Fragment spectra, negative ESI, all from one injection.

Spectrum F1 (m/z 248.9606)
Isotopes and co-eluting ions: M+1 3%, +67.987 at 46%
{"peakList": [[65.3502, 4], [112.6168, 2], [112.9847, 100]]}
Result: Reads as inorganic or metal-containing ion. A better scan would help confirm this. It comes off at 569 s.

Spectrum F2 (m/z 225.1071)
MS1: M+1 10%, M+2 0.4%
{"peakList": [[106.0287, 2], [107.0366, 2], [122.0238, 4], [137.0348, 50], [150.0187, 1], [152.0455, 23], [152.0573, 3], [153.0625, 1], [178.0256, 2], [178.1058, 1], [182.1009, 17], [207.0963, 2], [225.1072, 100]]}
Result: Losses from the precursor: HNCO to 182.1009. It comes off at 490 s.

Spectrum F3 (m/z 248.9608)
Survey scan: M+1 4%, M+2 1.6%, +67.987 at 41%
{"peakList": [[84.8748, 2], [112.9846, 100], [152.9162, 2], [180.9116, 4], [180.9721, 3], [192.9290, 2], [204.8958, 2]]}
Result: Probably not a sample metabolite as such: salt cluster ion, C4H4O8Na3-. A better scan would help confirm this. It comes off at 445 s.

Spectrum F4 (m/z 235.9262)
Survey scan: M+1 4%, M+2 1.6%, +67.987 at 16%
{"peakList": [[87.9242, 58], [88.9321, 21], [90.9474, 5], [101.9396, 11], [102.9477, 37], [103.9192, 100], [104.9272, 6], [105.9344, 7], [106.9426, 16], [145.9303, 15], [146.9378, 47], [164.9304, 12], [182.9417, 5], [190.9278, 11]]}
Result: Reads as inorganic or metal-containing ion. It comes off at 480 s.

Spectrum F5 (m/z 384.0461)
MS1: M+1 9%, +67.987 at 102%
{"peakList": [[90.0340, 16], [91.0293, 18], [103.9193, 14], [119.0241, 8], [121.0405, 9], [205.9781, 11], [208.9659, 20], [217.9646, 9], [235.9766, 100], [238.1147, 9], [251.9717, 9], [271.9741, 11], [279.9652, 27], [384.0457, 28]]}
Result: Reads as inorganic or metal-containing ion. It comes off at 571 s.

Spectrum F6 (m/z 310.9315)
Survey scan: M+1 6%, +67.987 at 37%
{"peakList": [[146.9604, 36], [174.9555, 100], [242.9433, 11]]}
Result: Reads as inorganic or metal-containing ion. It comes off at 491 s.

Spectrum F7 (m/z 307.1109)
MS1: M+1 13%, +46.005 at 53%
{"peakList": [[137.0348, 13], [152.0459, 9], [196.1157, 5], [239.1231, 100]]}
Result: Unknown. It comes off at 571 s.

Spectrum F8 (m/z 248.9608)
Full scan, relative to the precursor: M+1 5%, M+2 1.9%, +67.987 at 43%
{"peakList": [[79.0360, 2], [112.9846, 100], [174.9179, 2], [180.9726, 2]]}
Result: Reads as inorganic or metal-containing ion. It comes off at 538 s.

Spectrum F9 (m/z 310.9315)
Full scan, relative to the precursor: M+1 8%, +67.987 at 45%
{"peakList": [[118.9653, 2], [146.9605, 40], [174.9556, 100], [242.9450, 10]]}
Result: Reads as inorganic or metal-containing ion. It comes off at 571 s.

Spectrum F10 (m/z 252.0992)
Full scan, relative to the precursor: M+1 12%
{"peakList": [[66.0308, 1], [122.0237, 5, "C6H4NO2-"], [137.0349, 25, "C6H5N2O2-"], [138.0188, 13, "C6H4NO3-"], [152.0457, 52, "C6H6N3O2-"], [166.9907, 1], [173.8738, 2], [252.0991, 100, "precursor"]]}
Result: Ion formula probably C11H14N3O4-. It comes off at 470 s.
Chance of each structure for C11H15N3O4 [M-H]-: tert-butyl N-(4-nitroanilino)carbamate, CC(C)(C)OC(=O)NNc1ccc([N+](=O)[O-])cc1 18%; none of these 82%

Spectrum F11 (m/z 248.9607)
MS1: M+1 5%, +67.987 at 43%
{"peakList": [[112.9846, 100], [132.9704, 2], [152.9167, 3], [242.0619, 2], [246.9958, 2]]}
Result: Reads as inorganic or metal-containing ion. It comes off at 486 s.

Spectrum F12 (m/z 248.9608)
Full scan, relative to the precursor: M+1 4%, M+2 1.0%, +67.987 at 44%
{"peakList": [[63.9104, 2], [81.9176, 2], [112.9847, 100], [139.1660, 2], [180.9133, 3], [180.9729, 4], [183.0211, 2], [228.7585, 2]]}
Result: Probably not a sample metabolite as such: salt cluster ion, C4H4O8Na3-. A better scan would help confirm this. It comes off at 507 s.

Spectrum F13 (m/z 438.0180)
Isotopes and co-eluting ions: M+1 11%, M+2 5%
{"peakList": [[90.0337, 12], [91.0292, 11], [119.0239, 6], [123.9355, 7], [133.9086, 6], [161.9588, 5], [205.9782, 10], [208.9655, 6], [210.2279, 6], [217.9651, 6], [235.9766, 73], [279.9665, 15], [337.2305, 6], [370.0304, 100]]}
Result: Reads as inorganic or metal-containing ion. It comes off at 483 s.

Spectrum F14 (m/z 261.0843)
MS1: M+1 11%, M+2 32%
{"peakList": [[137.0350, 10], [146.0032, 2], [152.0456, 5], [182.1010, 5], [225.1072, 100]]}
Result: Losses from the precursor: HCl to 225.1072. Ranked ion formulas (unconfirmed): C16H15ClF-, score 0.08. It comes off at 491 s.

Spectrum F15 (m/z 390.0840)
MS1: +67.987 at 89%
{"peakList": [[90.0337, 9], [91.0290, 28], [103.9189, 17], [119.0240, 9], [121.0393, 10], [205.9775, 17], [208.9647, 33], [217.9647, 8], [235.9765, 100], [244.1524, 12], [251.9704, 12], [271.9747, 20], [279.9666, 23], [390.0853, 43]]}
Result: Reads as inorganic or metal-containing ion. It comes off at 555 s.

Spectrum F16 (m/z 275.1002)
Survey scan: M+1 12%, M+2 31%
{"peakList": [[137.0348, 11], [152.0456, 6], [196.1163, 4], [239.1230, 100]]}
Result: Losses from the precursor: HCl to 239.1230. Ranked ion formulas (unconfirmed): C17H17ClF-, score 0.15. It comes off at 569 s.

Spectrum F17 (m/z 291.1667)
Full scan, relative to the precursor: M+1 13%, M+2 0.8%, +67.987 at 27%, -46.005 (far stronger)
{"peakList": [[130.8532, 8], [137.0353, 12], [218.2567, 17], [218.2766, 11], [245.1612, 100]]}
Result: Losses from the precursor: CH2O2 to 245.1612. Ranked ion formulas (unconfirmed): C11H23N4O5-, score 0.83. If C11H23N4O5-: assigned ions: 245.1612 C10H21N4O3-, 137.0353 C6H5N2O2-. It comes off at 553 s.

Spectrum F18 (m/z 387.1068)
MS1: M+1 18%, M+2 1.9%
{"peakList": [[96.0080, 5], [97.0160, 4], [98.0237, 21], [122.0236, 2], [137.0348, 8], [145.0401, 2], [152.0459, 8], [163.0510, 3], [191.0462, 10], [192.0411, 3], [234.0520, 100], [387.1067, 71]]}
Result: Ranked ion formulas (unconfirmed): C14H20N4O7P-, score 0.35. It comes off at 517 s.

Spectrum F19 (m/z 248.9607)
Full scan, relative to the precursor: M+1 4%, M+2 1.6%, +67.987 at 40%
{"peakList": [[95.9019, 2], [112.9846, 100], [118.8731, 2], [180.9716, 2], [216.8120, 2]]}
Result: Reads as inorganic or metal-containing ion. It comes off at 466 s.

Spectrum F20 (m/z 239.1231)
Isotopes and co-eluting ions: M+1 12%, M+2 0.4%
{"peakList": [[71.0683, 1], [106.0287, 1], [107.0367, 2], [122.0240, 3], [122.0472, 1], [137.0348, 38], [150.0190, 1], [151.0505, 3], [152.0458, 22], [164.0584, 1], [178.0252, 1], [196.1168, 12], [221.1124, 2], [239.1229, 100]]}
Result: Losses from the precursor: HNCO to 196.1168. It comes off at 568 s.

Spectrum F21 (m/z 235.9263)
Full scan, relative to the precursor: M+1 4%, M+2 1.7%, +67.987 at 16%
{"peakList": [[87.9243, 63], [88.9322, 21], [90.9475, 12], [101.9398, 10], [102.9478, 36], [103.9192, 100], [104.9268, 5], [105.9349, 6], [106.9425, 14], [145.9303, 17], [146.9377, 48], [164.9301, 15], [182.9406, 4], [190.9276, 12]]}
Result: Reads as inorganic or metal-containing ion. It comes off at 511 s.

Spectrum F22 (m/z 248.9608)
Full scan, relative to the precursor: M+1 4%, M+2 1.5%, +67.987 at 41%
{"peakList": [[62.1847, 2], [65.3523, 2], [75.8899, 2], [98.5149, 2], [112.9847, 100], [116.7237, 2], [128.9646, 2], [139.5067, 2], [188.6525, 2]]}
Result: Probably not a sample metabolite as such: salt cluster ion, C4H4O8Na3-. A better scan would help confirm this. It comes off at 549 s.

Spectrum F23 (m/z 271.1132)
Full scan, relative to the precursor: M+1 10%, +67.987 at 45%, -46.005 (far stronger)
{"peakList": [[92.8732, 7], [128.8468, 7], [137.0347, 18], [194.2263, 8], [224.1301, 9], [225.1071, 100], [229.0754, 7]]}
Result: Losses from the precursor: CH2O2 to 225.1071. It comes off at 482 s.

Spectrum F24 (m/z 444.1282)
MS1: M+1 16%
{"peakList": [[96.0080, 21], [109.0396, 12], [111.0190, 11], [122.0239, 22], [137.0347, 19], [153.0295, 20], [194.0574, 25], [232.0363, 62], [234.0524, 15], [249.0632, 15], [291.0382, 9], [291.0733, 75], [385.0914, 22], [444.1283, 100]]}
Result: Unassigned. It comes off at 485 s.

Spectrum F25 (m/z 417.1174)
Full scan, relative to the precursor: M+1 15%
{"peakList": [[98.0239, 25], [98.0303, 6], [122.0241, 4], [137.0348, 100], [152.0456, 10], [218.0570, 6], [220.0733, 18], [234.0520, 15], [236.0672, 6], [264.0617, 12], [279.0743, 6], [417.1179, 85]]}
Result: Ranked ion formulas (unconfirmed): C15H22N4O8P-, score 0.47. It comes off at 506 s.

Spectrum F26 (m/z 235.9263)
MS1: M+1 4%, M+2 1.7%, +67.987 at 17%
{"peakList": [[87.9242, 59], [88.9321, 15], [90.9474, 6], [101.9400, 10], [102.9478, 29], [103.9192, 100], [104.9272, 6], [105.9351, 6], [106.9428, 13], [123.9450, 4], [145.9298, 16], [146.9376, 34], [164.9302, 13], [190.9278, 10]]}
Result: Reads as inorganic or metal-containing ion. It comes off at 532 s.

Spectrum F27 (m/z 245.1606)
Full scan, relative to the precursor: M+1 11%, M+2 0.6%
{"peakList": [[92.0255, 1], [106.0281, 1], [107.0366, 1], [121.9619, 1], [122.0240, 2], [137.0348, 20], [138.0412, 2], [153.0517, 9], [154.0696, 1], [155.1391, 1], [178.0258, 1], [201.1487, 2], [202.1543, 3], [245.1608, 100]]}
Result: Losses from the precursor: HNCO to 202.1543. It comes off at 557 s.

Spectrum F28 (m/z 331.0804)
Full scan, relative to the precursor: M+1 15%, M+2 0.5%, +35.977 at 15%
{"peakList": [[92.0257, 9, "C4H2N3-"], [107.0368, 4, "C4H3N4-"], [108.0210, 4], [122.0239, 41, "C6H4NO2- (*c1ccc([N+](=O)[O-])cc1)"], [137.0348, 100, "C6H5N2O2- (*Nc1ccc([N+](=O)[O-])cc1)"], [150.0185, 4, "C7H4NO3-"], [151.0385, 7], [166.0133, 5, "C7H4NO4-"], [178.0249, 14, "C7H4N3O3- (*C(=O)NNc1ccc([N+](=O)[O-])cc1)"], [194.0443, 10, "C9H8NO4-"], [331.0798, 12, "precursor"]]}
Result: Likely 1,3-bis(4-nitroanilino)urea, O=C(NNc1ccc([N+](=O)[O-])cc1)NNc1ccc([N+](=O)[O-])cc1 (C13H12N6O5, [M-H]-). It comes off at 564 s.
Chance of each structure for C13H12N6O5 [M-H]-: 1,3-bis(4-nitroanilino)urea, O=C(NNc1ccc([N+](=O)[O-])cc1)NNc1ccc([N+](=O)[O-])cc1 72%; none of these 28%

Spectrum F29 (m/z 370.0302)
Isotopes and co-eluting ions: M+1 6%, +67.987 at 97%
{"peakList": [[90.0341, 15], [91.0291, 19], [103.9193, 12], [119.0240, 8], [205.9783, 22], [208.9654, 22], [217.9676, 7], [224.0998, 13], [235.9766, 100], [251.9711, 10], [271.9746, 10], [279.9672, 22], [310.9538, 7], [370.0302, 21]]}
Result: Reads as inorganic or metal-containing ion. It comes off at 491 s.

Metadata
Source: Homo sapiens
Instrument: Thermo Q Exactive HF hybrid Orbitrap
This injection: clinical group: no peanut allergy; material: stool; time: infancy; method: reversed phase C18, negative mode, targeted PRM, derivatized SCFA; chromatography: Reversed phase; Acquity BEH C18 (150 x 2mm, 1.7um); treatment: control_infant
Project: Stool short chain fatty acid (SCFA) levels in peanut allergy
